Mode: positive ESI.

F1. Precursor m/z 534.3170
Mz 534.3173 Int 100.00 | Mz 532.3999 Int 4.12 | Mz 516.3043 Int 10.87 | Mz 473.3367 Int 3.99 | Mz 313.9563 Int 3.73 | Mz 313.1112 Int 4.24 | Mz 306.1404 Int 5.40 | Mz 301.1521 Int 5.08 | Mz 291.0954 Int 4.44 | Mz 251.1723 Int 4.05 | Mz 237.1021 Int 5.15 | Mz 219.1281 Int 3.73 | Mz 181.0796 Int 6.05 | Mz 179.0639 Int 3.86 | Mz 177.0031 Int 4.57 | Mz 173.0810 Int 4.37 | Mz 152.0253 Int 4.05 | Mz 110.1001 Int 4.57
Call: Composition C31H45NNaO5+; not identified further. Another ion of the same compound would help confirm this. Elutes at 7.4 min.

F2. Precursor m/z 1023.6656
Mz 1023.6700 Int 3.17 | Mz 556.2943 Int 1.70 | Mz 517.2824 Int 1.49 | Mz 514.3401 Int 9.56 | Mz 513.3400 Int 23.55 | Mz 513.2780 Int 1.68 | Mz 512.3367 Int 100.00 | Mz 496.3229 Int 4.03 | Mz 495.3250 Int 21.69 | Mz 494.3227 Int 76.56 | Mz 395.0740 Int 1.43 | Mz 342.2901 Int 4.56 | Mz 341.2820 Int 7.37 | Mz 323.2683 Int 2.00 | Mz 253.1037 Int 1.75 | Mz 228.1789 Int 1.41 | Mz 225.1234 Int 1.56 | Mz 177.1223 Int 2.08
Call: Best ion formula, uncertain: C62H91N2O10+. Likely class: Steroids and steroid derivatives. Elutes at 7.4 min.
Peaks: 341.2820 C24H37O+; 494.3227 C28H46O7+•; 512.3367 C31H46NO5+; 1023.6700 precursor

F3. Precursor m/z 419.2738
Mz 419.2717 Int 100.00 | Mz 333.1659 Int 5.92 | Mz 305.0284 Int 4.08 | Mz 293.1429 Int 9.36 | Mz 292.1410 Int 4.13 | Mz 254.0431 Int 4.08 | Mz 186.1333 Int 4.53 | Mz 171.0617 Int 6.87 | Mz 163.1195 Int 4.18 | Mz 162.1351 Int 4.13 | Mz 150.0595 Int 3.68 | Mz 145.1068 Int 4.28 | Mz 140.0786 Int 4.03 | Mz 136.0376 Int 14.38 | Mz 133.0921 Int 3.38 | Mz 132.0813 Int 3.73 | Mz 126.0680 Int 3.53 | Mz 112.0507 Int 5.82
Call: By mass alone: 132.0813 C9H10N+. Elutes at 7.4 min.

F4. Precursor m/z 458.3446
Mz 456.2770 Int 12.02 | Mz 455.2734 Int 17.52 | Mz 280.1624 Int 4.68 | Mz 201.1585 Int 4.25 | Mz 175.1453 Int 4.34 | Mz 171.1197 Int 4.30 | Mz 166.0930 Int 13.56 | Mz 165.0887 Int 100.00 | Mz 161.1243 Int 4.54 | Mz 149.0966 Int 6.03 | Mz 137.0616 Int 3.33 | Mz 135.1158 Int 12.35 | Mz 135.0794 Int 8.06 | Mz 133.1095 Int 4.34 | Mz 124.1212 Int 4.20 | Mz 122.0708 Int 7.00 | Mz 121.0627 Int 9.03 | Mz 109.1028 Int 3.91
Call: By mass alone: 149.0966 C10H13O+, 135.1158 C10H15+, 122.0708 C6H8N3+. Elutes at 7.4 min.

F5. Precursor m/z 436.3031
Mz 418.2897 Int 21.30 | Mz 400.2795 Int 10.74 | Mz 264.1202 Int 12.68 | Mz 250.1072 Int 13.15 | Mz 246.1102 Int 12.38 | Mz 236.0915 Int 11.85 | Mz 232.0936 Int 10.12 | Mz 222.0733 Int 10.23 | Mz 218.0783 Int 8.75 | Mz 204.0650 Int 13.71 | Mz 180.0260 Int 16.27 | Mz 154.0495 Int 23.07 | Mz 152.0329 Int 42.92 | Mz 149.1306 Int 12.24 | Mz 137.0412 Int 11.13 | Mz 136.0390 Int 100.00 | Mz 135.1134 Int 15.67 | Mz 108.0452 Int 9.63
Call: Composition C25H42NO5+; not identified further. This scan alone may not settle the call. Elutes at 7.5 min.

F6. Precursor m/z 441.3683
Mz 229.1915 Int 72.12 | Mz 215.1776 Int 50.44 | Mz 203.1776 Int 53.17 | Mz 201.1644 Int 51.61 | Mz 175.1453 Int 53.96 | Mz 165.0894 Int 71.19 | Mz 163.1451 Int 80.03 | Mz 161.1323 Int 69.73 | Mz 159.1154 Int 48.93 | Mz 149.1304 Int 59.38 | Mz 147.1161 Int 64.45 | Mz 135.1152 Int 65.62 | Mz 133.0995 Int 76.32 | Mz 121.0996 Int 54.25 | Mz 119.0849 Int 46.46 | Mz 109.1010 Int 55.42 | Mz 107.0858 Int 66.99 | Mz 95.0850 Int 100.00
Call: Composition C30H49O2+; not identified further. This scan alone may not settle the call. Elutes at 7.6 min.

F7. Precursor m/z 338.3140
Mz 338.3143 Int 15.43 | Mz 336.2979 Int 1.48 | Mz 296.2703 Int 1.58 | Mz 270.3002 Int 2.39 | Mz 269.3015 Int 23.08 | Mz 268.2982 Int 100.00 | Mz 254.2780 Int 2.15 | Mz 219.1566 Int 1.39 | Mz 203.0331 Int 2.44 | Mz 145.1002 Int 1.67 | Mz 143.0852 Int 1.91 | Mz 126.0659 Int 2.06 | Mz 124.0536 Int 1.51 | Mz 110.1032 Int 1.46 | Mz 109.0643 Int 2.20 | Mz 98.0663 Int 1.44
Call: Tentative formulas, best first: C20H40N3O+ (score 0.62, explains 52%). The first would be C20H39N3O as [M+H]+. Elutes at 7.9 min.

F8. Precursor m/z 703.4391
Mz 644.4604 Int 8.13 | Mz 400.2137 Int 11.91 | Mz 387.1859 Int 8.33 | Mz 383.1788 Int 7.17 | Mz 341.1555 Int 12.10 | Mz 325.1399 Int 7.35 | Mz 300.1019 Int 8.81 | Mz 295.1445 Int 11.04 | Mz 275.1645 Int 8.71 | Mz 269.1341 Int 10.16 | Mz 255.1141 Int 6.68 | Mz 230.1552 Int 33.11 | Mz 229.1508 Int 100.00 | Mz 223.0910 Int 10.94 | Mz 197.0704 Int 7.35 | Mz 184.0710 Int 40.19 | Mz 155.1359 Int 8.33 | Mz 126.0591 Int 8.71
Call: Unknown. Elutes at 7.9 min.

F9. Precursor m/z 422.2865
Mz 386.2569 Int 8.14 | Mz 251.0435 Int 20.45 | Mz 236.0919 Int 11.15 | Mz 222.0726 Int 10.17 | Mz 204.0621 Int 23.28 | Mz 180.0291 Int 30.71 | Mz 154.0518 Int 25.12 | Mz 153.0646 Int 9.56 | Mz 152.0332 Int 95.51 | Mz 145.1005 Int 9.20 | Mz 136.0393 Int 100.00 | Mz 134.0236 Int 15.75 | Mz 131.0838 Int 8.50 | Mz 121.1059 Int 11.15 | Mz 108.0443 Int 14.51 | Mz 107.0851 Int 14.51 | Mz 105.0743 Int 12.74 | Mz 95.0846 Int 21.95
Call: Ion C24H40NO5+, likely [M+H]+ of C24H39NO5; structure open. Elutes at 8.1 min.
Peaks: 95.0846 C7H11+; 107.0851 C8H11+; 108.0443 C6H6NO+; 134.0236 C7H4NO2+; 136.0393 C7H6NO2+; 145.1005 C11H13+; 152.0332 C7H6NO3+; 180.0291 C8H6NO4+; 236.0919 C12H14NO4+

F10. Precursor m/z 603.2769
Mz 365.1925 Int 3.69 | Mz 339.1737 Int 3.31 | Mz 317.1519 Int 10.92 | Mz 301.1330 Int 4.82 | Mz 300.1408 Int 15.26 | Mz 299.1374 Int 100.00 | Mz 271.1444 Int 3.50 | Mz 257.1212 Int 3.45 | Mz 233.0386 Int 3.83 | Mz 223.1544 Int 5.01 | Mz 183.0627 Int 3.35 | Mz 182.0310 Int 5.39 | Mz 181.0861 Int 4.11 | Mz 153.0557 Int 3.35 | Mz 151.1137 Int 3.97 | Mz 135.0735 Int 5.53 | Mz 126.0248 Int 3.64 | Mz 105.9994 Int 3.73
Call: Best ion formula, uncertain: C33H39N4O7+. Elutes at 8.1 min.
Peaks: 181.0861 C10H13O3+; 299.1374 C17H19N2O3+; 301.1330 C20H17N2O+

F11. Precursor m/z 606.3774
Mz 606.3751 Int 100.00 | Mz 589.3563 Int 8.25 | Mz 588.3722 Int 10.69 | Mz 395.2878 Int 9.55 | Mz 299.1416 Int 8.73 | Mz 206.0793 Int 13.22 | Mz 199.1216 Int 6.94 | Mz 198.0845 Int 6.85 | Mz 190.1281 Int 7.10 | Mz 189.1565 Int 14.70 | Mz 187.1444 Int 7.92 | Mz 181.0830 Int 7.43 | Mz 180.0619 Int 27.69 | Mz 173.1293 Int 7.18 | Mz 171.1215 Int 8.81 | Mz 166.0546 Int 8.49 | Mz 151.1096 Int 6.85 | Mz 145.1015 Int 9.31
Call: Neutral losses: H2O to 588.3722. By mass alone: 145.1015 C11H13+. Elutes at 8.2 min.

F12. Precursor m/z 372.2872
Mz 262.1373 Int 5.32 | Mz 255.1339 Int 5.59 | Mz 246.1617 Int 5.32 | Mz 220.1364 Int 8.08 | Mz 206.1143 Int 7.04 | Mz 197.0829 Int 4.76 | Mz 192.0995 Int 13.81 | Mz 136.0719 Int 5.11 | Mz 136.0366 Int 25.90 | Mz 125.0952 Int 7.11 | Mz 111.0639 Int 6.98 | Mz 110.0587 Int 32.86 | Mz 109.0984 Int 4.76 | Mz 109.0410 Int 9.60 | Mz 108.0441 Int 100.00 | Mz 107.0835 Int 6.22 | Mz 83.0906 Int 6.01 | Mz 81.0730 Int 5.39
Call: Ion C24H38NO2+, likely [M+H]+ of C24H37NO2; structure open. Elutes at 8.2 min.
Peaks: 108.0441 C6H6NO+; 125.0952 C8H13O+

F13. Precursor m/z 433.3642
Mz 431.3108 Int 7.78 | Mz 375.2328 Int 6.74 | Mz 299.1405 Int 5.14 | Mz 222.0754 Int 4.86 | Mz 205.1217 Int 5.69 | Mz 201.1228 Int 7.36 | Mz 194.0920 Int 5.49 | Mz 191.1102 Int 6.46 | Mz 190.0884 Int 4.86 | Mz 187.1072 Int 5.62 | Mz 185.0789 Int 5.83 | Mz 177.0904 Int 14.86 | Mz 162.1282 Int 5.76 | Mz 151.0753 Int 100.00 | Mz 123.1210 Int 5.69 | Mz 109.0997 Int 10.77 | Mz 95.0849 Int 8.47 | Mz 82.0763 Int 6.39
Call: Best ion formula, uncertain: C28H49O3+. Likely class: Prenol lipids. Elutes at 8.3 min.
Peaks: 95.0849 C7H11+; 151.0753 C9H11O2+; 177.0904 C11H13O2+; 205.1217 C13H17O2+

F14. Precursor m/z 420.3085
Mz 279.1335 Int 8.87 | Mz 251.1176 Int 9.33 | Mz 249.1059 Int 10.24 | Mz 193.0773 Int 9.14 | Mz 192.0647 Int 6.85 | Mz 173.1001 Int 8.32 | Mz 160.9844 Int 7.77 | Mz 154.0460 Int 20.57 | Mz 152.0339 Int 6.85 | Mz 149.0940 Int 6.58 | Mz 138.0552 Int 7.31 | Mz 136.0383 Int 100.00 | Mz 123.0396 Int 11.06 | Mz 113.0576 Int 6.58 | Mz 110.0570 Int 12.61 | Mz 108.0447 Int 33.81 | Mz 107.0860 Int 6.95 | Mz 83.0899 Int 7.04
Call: Ion C25H42NO4+, likely [M+H]+ of C25H41NO4; structure open. Elutes at 9.3 min.
Peaks: 107.0860 C8H11+; 108.0447 C6H6NO+; 136.0383 C7H6NO2+; 138.0552 C7H8NO2+; 152.0339 C7H6NO3+; 192.0647 C10H10NO3+

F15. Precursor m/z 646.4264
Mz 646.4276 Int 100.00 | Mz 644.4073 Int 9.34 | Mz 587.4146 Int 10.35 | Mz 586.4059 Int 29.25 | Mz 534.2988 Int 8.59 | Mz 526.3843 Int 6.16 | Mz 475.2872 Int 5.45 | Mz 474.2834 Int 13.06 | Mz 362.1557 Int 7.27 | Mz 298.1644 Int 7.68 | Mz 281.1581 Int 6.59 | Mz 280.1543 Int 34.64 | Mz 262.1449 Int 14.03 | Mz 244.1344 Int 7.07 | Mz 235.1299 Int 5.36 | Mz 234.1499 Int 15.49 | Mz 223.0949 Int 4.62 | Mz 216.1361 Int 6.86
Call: Best ion formula, uncertain: C35H61NNaO8+. Elutes at 9.6 min.
Peaks: 216.1361 C12H19NNaO+; 234.1499 C14H20NO2+; 235.1299 C12H20NaO3+; 262.1449 C15H20NO3+; 280.1543 C15H22NO4+; 298.1644 C15H24NO5+; 362.1557 C17H25NNaO6+; 474.2834 C25H41NNaO6+; 526.3843 C31H53NNaO4+; 586.4059 C33H57NNaO6+ (C2H4O2 lost); 646.4276 precursor

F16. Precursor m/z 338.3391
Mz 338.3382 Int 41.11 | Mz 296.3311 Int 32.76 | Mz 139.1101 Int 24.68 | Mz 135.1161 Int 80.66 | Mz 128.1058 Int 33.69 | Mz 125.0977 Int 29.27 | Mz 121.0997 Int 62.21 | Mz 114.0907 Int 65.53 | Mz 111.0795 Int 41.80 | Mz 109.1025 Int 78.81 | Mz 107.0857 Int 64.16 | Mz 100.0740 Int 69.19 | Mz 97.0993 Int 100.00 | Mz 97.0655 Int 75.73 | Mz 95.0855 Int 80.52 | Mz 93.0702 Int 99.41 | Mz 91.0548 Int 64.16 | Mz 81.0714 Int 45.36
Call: Composition C22H44NO+; not identified further. Likely class: Fatty Acyls. Elutes at 9.8 min.
Peaks: 91.0548 C7H7+; 93.0702 C7H9+; 95.0855 C7H11+; 97.0655 C6H9O+; 107.0857 C8H11+; 111.0795 C7H11O+; 114.0907 C6H12NO+; 135.1161 C10H15+; 296.3311 C20H42N+ (C2H2O lost); 338.3382 precursor

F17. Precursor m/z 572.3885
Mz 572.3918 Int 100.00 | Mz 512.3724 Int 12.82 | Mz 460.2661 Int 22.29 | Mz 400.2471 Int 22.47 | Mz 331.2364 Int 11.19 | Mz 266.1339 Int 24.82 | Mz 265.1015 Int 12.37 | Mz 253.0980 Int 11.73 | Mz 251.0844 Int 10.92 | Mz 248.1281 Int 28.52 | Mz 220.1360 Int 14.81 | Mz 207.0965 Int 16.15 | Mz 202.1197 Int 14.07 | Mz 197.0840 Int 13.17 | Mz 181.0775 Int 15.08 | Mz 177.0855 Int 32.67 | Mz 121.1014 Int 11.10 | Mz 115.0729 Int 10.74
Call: Neutral losses: C2H4O2 to 512.3724. By mass alone: 121.1014 C9H13+. Elutes at 9.8 min.

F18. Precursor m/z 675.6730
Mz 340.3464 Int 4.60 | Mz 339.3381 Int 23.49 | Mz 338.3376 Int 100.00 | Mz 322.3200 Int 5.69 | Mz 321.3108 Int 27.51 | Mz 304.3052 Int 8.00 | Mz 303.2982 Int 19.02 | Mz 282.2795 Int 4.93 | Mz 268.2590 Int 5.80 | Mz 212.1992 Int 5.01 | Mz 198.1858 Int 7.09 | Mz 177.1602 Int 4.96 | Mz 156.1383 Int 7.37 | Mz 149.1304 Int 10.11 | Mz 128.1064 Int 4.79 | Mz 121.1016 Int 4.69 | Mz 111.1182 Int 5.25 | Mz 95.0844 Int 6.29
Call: Composition C44H87N2O2+; not identified further. This scan alone may not settle the call. Much of the strong signal is not assigned to this ion. Elutes at 9.8 min.

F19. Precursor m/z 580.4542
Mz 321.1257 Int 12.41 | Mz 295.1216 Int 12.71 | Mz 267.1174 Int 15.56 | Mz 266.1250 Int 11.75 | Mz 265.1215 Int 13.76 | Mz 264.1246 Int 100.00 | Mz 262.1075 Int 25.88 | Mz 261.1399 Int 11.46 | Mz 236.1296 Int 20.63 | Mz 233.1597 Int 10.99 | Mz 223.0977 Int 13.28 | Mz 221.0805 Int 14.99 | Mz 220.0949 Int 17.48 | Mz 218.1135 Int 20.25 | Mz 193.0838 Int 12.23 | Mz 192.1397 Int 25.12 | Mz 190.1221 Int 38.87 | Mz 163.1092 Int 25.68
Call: Not annotated. Elutes at 10.3 min.

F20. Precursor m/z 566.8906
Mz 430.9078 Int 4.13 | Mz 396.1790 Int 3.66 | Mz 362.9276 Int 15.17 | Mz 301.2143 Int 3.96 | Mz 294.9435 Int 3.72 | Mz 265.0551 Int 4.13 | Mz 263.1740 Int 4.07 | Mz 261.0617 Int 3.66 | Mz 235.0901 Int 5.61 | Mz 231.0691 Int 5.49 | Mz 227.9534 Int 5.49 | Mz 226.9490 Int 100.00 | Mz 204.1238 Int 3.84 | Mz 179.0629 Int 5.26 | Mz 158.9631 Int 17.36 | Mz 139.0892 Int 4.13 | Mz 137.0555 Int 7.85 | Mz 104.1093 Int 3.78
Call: Likely inorganic or metal-containing ion. Elutes at 13.2 min.

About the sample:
Listed for the study as a whole: Homo sapiens, Bacteria
Mass spectrometer: Orbitrap Fusion
Preparation in this study: Fecal samples; TMT MS3 quantitative proteomics on Orbitrap Fusion; metabolomics by LC-MS/MS on Bruker Maxis qTOF.
Dataset: UC Severity Multiomics MSV000082094
